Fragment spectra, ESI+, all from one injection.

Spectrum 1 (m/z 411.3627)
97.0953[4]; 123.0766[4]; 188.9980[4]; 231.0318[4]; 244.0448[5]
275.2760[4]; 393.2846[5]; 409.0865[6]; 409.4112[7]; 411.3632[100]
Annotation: Ion formula probably C29H47O+. This scan alone may not settle the call. It comes off at 6.6 min.

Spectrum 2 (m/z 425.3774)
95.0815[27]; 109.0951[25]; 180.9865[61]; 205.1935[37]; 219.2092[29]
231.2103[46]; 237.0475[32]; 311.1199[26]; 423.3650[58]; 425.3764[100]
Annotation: Ion formula probably C30H49O+. Much of the strong signal is not assigned to this ion. It comes off at 6.7 min.

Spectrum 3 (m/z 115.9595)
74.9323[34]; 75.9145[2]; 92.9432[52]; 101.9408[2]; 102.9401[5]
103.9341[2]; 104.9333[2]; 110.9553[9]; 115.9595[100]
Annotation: Likely inorganic or metal-containing ion. Confidence 0.80. It comes off at 7.5 min.

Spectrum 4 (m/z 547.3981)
113.1282[7]; 114.1329[5]; 193.0135[9] <C9H5O5+>; 211.0281[4]; 305.1376[100] <C17H21O5+>
306.1399[25]; 323.1479[19] <C17H23O6+>; 435.2750[5] <C25H39O6+ (C8H16 lost)>; 494.0031[3]; 545.3875[9]
Annotation: Ion C33H55O6+, likely [M+H]+ of C33H54O6; structure open. This scan alone may not settle the call. Confidence 0.89. It comes off at 7.2 min.
Chance of each structure for C33H54O6 [M+H]+: Tris(2-ethylhexyl)trimellitate, CCCCC(CC)COC(=O)c1ccc(C(=O)OCC(CC)CCCC)c(C(=O)OCC(CC)CCCC)c1: 38% | trioctyl benzene-1,2,4-tricarboxylate, CCCCCCCCOC(=O)c1ccc(C(=O)OCCCCCCCC)c(C(=O)OCCCCCCCC)c1: 19% | CCCCCC(C)COC(=O)c1ccc(C(=O)OCCC(C)CCCC)c(C(=O)OCCCCC(C)CC)c1: 4% | something else: 39%

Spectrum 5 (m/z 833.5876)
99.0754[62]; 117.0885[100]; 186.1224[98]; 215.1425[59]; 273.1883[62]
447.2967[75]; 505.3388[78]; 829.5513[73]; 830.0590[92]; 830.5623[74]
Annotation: Ion formula probably C48H83NO8P+. What was isolated is the M+1 isotope of that ion. It comes off at 6.5 min.

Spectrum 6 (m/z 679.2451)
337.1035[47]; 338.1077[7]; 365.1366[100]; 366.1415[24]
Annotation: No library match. No formula scored well. It comes off at 7.4 min.

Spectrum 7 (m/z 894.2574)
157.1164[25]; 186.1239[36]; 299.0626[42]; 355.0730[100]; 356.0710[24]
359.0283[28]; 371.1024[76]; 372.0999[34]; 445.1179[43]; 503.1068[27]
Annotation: Likely siloxane background ion. This scan alone may not settle the call. Confidence 0.93. It comes off at 6.8 min.

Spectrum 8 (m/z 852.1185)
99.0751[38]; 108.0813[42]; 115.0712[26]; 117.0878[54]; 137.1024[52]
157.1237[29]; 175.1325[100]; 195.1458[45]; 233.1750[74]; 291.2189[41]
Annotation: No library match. No formula scored well. By mass alone: 108.0813 C7H10N+. It comes off at 6.7 min.

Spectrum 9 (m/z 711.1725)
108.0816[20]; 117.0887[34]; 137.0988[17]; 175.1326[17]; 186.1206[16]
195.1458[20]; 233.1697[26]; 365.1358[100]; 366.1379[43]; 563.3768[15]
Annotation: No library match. No formula scored well. By mass alone: 108.0816 C7H10N+. It comes off at 7.2 min.

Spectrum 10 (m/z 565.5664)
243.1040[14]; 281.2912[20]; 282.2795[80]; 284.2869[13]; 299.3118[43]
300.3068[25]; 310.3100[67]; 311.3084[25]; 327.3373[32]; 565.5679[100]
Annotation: The ion is C36H73N2O2+. This scan alone may not settle the call. It comes off at 7.3 min.

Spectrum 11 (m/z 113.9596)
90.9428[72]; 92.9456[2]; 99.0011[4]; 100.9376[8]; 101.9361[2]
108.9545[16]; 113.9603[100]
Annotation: Likely inorganic or metal-containing ion. Confidence 0.80. It comes off at 7.5 min.

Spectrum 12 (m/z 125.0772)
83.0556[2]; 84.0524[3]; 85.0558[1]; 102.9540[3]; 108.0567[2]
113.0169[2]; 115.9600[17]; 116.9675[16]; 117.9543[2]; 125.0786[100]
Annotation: Likely inorganic or metal-containing ion. Confidence 0.80. It comes off at 7.5 min.

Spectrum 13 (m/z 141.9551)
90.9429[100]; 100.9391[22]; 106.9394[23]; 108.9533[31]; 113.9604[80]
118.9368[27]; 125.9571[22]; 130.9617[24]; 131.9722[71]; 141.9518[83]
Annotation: Likely inorganic or metal-containing ion. Confidence 0.80. It comes off at 7.6 min.

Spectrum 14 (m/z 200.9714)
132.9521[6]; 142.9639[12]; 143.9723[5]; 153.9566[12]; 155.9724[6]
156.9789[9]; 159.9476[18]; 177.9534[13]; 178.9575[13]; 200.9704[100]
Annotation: Likely inorganic or metal-containing ion. This scan alone may not settle the call. Confidence 0.78. It comes off at 7.5 min.

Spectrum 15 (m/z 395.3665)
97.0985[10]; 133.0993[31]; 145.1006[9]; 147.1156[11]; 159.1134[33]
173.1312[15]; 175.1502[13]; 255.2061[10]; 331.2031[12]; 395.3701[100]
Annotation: Ion formula probably C29H47+. This scan alone may not settle the call. It comes off at 6.7 min.

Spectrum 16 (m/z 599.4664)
141.0912[5] <C8H13O2+>; 201.0188[5]; 317.1760[10] <C19H25O4+>; 364.2219[6]; 371.2508[6]
397.6942[6]; 411.3615[100] <C29H47O+ (C9H16O4 lost)>; 412.3643[53]; 413.3730[7] <C29H49O+ (C9H14O4 lost)>; 599.4682[8] <precursor>
Annotation: Ion formula probably C38H63O5+. Confidence 0.74. It comes off at 6.6 min.
Chance of each structure for C38H62O5 [M+H]+: CCC(CCC(C)C1CCC2C3C(=O)C=C4CC(OC(=O)CCCCCCCC(=O)O)CCC4(C)C3CCC12C)C(C)C (in silico): 15% | something else: 85%

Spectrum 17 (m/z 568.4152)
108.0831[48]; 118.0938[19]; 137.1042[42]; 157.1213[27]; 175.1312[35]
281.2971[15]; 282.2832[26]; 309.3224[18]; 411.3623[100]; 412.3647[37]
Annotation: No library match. No formula scored well. It comes off at 6.7 min.

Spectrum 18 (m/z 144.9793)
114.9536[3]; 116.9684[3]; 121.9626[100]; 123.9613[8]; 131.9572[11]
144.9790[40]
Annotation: Likely inorganic or metal-containing ion. Confidence 0.80. It comes off at 7.5 min.

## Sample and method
Species: Homo sapiens
MS platform: maXis
Study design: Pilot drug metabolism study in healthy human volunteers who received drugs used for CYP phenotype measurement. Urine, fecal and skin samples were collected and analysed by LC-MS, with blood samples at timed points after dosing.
Material: skin
Clinical group: healthy
Title: DrugMetabolism
Keywords: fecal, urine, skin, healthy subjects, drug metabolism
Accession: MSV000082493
